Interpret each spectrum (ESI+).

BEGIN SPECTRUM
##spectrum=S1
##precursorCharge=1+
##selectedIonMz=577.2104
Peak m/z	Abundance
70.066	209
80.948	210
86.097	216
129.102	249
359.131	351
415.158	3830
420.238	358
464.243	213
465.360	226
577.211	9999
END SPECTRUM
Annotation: Mass differences fit C6H10O5 to 415.158. By mass alone: 129.102 C6H13N2O+, 86.097 C5H12N+, 70.066 C4H8N+. No confident formula. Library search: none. Retention time: 1.2 min.

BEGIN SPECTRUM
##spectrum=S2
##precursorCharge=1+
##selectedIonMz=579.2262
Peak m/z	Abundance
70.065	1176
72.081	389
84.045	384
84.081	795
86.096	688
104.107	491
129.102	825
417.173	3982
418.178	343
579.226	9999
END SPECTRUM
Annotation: Best ion formula, uncertain: C24H36N4NaO11+. Another ion of the same compound would help confirm this. Retention time: 1.5 min.
Peaks: 70.065 C4H8N+; 72.081 C4H10N+; 84.045 C4H6NO+; 84.081 C5H10N+; 86.096 C5H12N+; 104.107 C5H14NO+; 129.102 C6H13N2O+; 579.226 C24H36N4NaO11+ precursor

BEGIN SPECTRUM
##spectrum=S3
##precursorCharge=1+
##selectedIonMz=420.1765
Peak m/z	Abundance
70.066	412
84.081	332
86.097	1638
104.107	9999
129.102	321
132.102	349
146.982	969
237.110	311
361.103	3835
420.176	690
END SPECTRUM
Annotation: C16H32NNaO8P+; most likely C16H32NO8P as [M+Na]+. No structure assigned. Likely class: Glycerophospholipids. Another ion of the same compound would help confirm this. Retention time: 1.4 min.
Peaks: 70.066 C4H8N+; 86.097 C5H12N+; 104.107 C5H14NO+; 146.982 C2H5NaO4P+; 361.103 C13H23NaO8P+ (loss of C3H9N); 420.176 C16H32NNaO8P+ precursor

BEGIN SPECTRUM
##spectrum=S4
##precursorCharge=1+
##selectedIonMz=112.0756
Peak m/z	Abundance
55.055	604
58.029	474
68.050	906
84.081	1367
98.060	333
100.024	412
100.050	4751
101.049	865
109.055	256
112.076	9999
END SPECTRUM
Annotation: The ion is C6H10NO+. Retention time: 0.8 min.

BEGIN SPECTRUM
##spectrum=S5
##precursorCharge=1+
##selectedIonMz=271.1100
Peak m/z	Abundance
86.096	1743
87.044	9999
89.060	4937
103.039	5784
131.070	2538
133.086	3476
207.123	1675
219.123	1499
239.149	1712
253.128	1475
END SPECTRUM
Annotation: By mass alone: 133.086 C6H13O3+, 131.070 C6H11O3+, 103.039 C4H7O3+, 89.060 C4H9O2+, 87.044 C4H7O2+, 86.096 C5H12N+. Formula candidates: C12H19N2O3S+ (67% of fragment height). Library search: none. Retention time: 0.9 min.

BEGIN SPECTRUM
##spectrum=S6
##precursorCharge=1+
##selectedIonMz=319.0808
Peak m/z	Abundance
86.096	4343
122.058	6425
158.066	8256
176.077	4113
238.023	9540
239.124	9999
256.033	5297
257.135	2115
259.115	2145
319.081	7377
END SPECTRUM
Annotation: Mass differences fit SO3 to 239.124. By mass alone: 86.096 C5H12N+. No confident formula. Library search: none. Retention time: 0.5 min.

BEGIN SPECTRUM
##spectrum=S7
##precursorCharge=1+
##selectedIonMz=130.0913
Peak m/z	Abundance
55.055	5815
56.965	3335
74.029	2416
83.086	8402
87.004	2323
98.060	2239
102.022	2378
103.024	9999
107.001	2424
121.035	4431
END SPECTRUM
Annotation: Mass differences fit C4H8 to 74.029. No confident formula. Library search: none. Retention time: 1.3 min.

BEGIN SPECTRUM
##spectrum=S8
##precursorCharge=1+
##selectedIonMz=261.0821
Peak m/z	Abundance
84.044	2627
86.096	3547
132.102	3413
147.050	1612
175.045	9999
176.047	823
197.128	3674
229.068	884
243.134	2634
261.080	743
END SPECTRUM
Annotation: No confident formula. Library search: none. Retention time: 0.7 min.

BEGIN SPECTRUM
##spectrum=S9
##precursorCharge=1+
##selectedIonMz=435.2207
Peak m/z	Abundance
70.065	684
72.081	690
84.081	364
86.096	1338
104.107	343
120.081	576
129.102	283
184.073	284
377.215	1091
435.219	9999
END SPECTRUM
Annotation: By mass alone: 120.081 C8H10N+, 104.107 C5H14NO+, 86.096 C5H12N+, 84.081 C5H10N+, 72.081 C4H10N+, 70.065 C4H8N+. Formula candidates: C22H29F2N4O3+ (96% of fragment height). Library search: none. Retention time: 2.2 min.

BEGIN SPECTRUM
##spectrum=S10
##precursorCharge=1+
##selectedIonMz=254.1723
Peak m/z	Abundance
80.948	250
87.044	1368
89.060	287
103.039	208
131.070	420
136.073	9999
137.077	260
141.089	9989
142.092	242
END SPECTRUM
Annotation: Best ion formula, uncertain: C12H25NNaO3+. Retention time: 1.1 min.
Peaks: 87.044 C4H7O2+ (loss of C8H18NNaO); 131.070 C6H11O3+ (loss of C6H14NNa); 136.073 C6H11NNaO+ (loss of C6H14O2); 141.089 C6H14NaO2+ (loss of C6H11NO)

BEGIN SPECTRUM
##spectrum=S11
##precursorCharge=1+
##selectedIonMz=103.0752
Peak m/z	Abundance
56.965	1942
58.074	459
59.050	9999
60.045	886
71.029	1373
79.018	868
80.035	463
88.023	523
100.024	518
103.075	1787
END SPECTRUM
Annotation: C5H11O2+; most likely C5H10O2 as [M+H]+. No structure assigned. Retention time: 1.3 min.
Peaks: 59.050 C3H7O+ (loss of C2H4O); 103.075 C5H11O2+ precursor
Possible structures for C5H10O2 [M+H]+ (probability): 2,4-Dimethyl-1,3-dioxolane, CC1COC(C)O1, p=0.15; something else, p=0.85

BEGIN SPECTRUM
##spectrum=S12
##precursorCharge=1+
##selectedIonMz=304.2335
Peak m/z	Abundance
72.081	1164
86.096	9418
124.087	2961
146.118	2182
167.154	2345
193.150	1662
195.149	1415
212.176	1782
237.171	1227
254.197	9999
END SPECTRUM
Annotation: By mass alone: 167.154 C10H19N2+, 86.096 C5H12N+, 72.081 C4H10N+. No confident formula. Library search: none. Retention time: 1.7 min.

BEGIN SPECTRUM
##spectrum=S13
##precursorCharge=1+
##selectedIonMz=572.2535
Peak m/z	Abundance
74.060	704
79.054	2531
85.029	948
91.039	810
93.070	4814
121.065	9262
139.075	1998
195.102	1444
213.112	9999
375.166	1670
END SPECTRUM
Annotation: By mass alone: 121.065 C8H9O+, 93.070 C7H9+, 91.039 C3H7O3+, 85.029 C4H5O2+, 79.054 C6H7+, 74.060 C3H8NO+. No confident formula. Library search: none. Retention time: 1.4 min.

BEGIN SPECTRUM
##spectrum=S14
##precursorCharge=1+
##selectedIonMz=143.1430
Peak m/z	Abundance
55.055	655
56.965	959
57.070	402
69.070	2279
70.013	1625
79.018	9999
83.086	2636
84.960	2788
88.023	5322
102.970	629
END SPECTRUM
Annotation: C9H19O+; most likely C9H18O as [M+H]+. No structure assigned. Some main peaks are unassigned, so the spectrum may be mixed. Retention time: 2.3 min.

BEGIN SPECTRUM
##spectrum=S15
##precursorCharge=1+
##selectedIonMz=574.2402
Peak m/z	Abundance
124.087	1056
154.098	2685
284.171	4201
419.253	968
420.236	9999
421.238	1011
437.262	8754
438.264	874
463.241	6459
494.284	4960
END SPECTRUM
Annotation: Best ion formula, uncertain: C21H36N9O8S+. Retention time: 1.2 min.
Peaks: 124.087 C6H10N3+; 154.098 C7H12N3O+; 437.262 C19H33N8O4+ (loss of C2H3NO4S); 463.241 C20H31N8O5+ (loss of CH5NO3S); 494.284 C21H36N9O5+ (loss of SO3)

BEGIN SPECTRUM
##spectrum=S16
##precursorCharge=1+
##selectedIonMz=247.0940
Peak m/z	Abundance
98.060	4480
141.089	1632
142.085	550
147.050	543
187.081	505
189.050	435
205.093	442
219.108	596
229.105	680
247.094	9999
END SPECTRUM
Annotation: Best ion formula, uncertain: C9H20KO5+. Another ion of the same compound would help confirm this. Retention time: 1.2 min.

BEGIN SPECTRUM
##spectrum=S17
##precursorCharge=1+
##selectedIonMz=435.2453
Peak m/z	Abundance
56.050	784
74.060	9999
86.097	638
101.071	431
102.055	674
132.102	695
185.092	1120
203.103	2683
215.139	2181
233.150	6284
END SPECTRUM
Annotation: Best ion formula, uncertain: C18H35N4O8+. Retention time: 0.8 min.
Peaks: 56.050 C3H6N+; 74.060 C3H8NO+; 86.097 C5H12N+; 101.071 C4H9N2O+; 102.055 C4H8NO2+; 132.102 C6H14NO2+; 185.092 C8H13N2O3+; 203.103 C8H15N2O4+; 215.139 C10H19N2O3+; 233.150 C10H21N2O4+

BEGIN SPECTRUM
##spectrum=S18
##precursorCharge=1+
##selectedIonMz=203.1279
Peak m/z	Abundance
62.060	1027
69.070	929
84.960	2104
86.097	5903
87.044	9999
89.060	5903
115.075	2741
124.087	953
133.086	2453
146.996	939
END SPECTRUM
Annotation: By mass alone: 133.086 C6H13O3+, 115.075 C6H11O2+, 89.060 C4H9O2+, 87.044 C4H7O2+, 86.097 C5H12N+, 69.070 C5H9+. No confident formula. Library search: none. Retention time: 1.5 min.

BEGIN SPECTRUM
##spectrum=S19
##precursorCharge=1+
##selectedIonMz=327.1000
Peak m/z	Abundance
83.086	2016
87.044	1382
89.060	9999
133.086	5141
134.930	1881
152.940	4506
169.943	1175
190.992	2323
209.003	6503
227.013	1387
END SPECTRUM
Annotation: By mass alone: 133.086 C6H13O3+, 89.060 C4H9O2+, 87.044 C4H7O2+, 83.086 C6H11+. No confident formula. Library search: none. Retention time: 1.2 min.

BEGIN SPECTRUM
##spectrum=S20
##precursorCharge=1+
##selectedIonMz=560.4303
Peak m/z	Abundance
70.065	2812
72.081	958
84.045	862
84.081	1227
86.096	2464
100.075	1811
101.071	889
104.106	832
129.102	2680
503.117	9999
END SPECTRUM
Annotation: By mass alone: 129.102 C6H13N2O+, 104.106 C5H14NO+, 101.071 C4H9N2O+, 86.096 C5H12N+, 84.081 C5H10N+, 84.045 C4H6NO+, 72.081 C4H10N+, 70.065 C4H8N+. No confident formula. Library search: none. Retention time: 1.0 min.

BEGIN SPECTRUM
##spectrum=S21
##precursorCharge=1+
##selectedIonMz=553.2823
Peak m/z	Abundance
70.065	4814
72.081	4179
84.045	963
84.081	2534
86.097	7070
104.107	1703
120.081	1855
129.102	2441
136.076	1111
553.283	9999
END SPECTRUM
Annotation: By mass alone: 136.076 C8H10NO+, 129.102 C6H13N2O+, 120.081 C8H10N+, 104.107 C5H14NO+, 86.097 C5H12N+, 84.081 C5H10N+, 84.045 C4H6NO+, 72.081 C4H10N+, 70.065 C4H8N+. No confident formula. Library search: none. Retention time: 2.1 min.

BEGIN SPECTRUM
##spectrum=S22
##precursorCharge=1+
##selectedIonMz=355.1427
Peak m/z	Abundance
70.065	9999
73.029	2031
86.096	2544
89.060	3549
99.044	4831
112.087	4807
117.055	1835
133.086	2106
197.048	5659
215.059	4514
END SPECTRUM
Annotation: Best ion formula, uncertain: C15H23N4O4S+. Retention time: 1.8 min.
Peaks: 70.065 C4H8N+; 73.029 C3H5O2+; 86.096 C5H12N+; 99.044 C5H7O2+; 112.087 C5H10N3+; 117.055 C5H9O3+; 197.048 C7H9N4OS+ (loss of C8H14O3); 215.059 C7H11N4O2S+ (loss of C8H12O2)

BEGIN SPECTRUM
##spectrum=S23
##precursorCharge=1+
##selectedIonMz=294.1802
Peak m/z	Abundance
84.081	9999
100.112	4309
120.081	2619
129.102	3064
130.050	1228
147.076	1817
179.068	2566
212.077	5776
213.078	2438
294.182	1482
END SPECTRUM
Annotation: C15H24N3O3+; most likely C15H23N3O3 as [M+H]+. No structure assigned. Likely class: Carboxylic acids and derivatives. Retention time: 0.5 min.
Peaks: 84.081 C5H10N+; 100.112 C6H14N+ (loss of C9H10N2O3); 120.081 C8H10N+ (loss of C7H14N2O3); 129.102 C6H13N2O+ (loss of C9H11NO2); 130.050 C5H8NO3+ (loss of C10H16N2); 147.076 C5H11N2O3+ (loss of C10H13N); 294.182 C15H24N3O3+ precursor
Possible structures for C15H23N3O3 [M+H]+ (probability): Lysylphenylalanine, NCCCCC(N)C(=O)NC(Cc1ccccc1)C(=O)O, p=0.38; phenylalanyllysine, NCCCCC(NC(=O)C(N)Cc1ccccc1)C(=O)O, p=0.12; something else, p=0.50

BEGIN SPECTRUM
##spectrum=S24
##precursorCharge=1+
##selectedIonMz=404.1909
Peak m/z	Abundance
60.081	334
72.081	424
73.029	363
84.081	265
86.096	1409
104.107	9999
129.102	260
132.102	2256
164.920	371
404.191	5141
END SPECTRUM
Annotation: Best ion formula, uncertain: C17H27N5NaO5+. Another ion of the same compound would help confirm this. Retention time: 0.6 min.
Peaks: 72.081 C4H10N+; 86.096 C5H12N+; 104.107 C5H14NO+; 132.102 C6H14NO2+; 404.191 C17H27N5NaO5+ precursor

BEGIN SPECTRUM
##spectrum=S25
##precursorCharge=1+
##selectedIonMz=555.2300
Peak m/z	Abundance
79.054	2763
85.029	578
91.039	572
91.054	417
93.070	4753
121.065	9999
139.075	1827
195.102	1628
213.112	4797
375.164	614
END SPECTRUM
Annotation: By mass alone: 121.065 C8H9O+, 93.070 C7H9+, 91.039 C3H7O3+, 85.029 C4H5O2+, 79.054 C6H7+. No confident formula. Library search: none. Retention time: 1.3 min.

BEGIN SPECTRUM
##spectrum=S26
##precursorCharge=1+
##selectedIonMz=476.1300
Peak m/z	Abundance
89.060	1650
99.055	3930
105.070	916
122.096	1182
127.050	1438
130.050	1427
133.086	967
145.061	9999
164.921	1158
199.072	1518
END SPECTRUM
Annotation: By mass alone: 145.061 C5H9N2O3+, 133.086 C6H13O3+, 130.050 C5H8NO3+, 127.050 C5H7N2O2+, 122.096 C8H12N+, 105.070 C8H9+, 99.055 C4H7N2O+, 89.060 C4H9O2+. Formula candidates: C21H22N3O10+ (92% of fragment height); C22H26N3O5S2+ (95% of fragment height). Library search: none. Retention time: 0.7 min.

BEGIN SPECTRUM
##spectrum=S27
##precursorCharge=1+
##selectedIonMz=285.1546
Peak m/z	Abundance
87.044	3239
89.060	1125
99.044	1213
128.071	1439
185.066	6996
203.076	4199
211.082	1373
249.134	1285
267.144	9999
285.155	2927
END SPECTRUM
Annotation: Best ion formula, uncertain: C11H25O8+. Another ion of the same compound would help confirm this. Retention time: 1.3 min.
Peaks: 87.044 C4H7O2+ (loss of C7H18O6); 89.060 C4H9O2+ (loss of C7H16O6); 99.044 C5H7O2+ (loss of C6H18O6); 185.066 C5H13O7+ (loss of C6H12O); 211.082 C7H15O7+ (loss of C4H10O); 249.134 C11H21O6+ (loss of 2 H2O); 267.144 C11H23O7+ (loss of H2O); 285.155 C11H25O8+ precursor

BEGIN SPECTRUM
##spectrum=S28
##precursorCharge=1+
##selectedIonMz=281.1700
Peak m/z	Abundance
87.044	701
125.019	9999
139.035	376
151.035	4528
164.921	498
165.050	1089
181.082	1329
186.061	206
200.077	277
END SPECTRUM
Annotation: Best ion formula, uncertain: C11H25N2O6+. Another ion of the same compound would help confirm this. Retention time: 1.1 min.
Peaks: 87.044 C4H7O2+ (loss of C7H18N2O4); 151.035 C3H7N2O5+ (loss of C8H18O); 165.050 C4H9N2O5+ (loss of C7H16O); 181.082 C5H13N2O5+ (loss of C6H12O)

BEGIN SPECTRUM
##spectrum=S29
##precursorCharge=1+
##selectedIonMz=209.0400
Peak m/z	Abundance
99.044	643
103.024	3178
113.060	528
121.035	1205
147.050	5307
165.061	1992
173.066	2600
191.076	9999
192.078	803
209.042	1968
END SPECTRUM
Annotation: No confident formula. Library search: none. Retention time: 0.4 min.

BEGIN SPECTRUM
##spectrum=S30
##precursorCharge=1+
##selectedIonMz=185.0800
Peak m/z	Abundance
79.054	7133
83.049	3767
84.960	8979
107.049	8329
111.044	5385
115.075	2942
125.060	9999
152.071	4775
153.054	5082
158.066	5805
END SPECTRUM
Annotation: Mass differences fit CH4O to 153.054, C2H4O2 to 125.060. By mass alone: 125.060 C7H9O2+, 115.075 C6H11O2+, 111.044 C6H7O2+, 107.049 C7H7O+, 83.049 C5H7O+, 79.054 C6H7+. No confident formula. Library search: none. Retention time: 0.8 min.

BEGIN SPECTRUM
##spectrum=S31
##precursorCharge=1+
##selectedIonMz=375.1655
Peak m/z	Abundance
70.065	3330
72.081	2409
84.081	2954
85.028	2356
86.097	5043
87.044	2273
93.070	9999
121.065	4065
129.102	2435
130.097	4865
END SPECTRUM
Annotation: By mass alone: 130.097 C5H12N3O+, 129.102 C6H13N2O+, 121.065 C8H9O+, 93.070 C7H9+, 87.044 C4H7O2+, 86.097 C5H12N+, 85.028 C4H5O2+, 84.081 C5H10N+, 72.081 C4H10N+, 70.065 C4H8N+. Formula candidates: C18H23N4O5+ (96% of fragment height). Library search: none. Retention time: 1.6 min.

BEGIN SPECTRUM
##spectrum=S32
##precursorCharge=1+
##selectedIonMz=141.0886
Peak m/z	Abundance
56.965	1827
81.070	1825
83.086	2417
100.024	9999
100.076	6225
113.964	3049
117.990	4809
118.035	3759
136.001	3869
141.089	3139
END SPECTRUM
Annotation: By mass alone: 100.076 C5H10NO+. No confident formula. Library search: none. Retention time: 1.5 min.

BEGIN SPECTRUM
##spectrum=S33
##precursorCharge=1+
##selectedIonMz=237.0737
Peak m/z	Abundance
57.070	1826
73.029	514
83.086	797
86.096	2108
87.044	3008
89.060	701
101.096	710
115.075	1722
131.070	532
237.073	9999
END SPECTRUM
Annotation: By mass alone: 131.070 C6H11O3+, 115.075 C6H11O2+, 101.096 C6H13O+, 89.060 C4H9O2+, 87.044 C4H7O2+, 86.096 C5H12N+, 83.086 C6H11+, 73.029 C3H5O2+, 57.070 C4H9+. No confident formula. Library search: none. Retention time: 1.6 min.

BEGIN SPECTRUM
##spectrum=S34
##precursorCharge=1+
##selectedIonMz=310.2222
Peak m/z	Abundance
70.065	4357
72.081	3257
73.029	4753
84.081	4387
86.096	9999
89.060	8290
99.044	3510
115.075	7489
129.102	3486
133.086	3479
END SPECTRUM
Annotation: Best ion formula, uncertain: C14H32NO6+. Another ion of the same compound would help confirm this. Retention time: 1.8 min.
Peaks: 70.065 C4H8N+; 72.081 C4H10N+; 73.029 C3H5O2+; 84.081 C5H10N+; 86.096 C5H12N+; 89.060 C4H9O2+; 99.044 C5H7O2+; 115.075 C6H11O2+ (loss of C8H21NO4); 133.086 C6H13O3+ (loss of C8H19NO3)

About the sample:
Source given for the study: environmental samples
Instrument: Q Exactive
Preparation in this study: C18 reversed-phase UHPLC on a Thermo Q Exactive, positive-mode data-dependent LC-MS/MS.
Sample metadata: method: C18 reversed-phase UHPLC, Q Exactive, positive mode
Project: EMP 500 Metabolomics
Tags: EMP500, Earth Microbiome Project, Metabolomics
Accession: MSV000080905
